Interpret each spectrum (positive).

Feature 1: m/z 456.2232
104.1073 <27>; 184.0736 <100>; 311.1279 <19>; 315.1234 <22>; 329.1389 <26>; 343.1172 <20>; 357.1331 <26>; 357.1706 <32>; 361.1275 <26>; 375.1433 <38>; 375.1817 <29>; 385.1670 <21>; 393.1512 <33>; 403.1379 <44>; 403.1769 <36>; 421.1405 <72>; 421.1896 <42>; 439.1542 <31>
Fragments with one fitting formula: 104.1073 C5H14NO+. No formula scored well. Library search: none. RT = 324 s

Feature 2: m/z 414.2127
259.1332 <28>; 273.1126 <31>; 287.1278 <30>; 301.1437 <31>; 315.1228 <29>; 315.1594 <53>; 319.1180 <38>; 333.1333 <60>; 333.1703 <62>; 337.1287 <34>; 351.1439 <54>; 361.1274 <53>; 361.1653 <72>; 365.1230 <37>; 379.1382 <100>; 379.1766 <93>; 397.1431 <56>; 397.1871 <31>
C20H32NO8+; most likely C20H28O8 as [M+NH4]+. No structure assigned. RT = 327 s.
Peaks: m/z 397.1871 C20H29O8+ (NH3 lost); m/z 379.1766 C20H27O7+ (H2O + NH3 lost); m/z 361.1653 C20H25O6+ (2 H2O + NH3 lost); m/z 351.1439 C18H23O7+ (C2H9NO lost); m/z 337.1287 C17H21O7+ (C3H11NO lost); m/z 333.1703 C19H25O5+ (CH7NO3 lost); m/z 333.1333 C18H21O6+ (C2H11NO2 lost); m/z 319.1180 C17H19O6+ (C3H13NO2 lost); m/z 315.1594 C19H23O4+ (CH9NO4 lost); m/z 315.1228 C18H19O5+ (C2H13NO3 lost); m/z 301.1437 C18H21O4+ (C2H11NO4 lost); m/z 287.1278 C17H19O4+ (C3H13NO4 lost)

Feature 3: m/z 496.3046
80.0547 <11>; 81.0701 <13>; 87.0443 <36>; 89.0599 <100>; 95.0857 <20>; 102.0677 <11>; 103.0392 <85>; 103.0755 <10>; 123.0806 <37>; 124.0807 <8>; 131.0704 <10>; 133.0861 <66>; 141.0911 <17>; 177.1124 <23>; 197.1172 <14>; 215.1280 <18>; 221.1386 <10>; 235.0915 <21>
Best ion formula, uncertain: C23H47NO8P+. This spectrum alone may not be enough to confirm it. RT = 321 s.
Peaks: m/z 221.1386 C10H21O5+; m/z 215.1280 C11H19O4+; m/z 197.1172 C11H17O3+; m/z 177.1124 C8H17O4+; m/z 141.0911 C8H13O2+; m/z 133.0861 C6H13O3+; m/z 131.0704 C6H11O3+; m/z 123.0806 C8H11O+; m/z 103.0755 C5H11O2+; m/z 103.0392 C4H7O3+; m/z 95.0857 C7H11+; m/z 89.0599 C4H9O2+; m/z 87.0443 C4H7O2+; m/z 81.0701 C6H9+

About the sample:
Source given for the study: Ocean Environmental Samples
Acquired on: Q Exactive
Method: Q Exactive LC-MS
Study: 220420 PlumesBlooms EnvMetabOrbi
Repository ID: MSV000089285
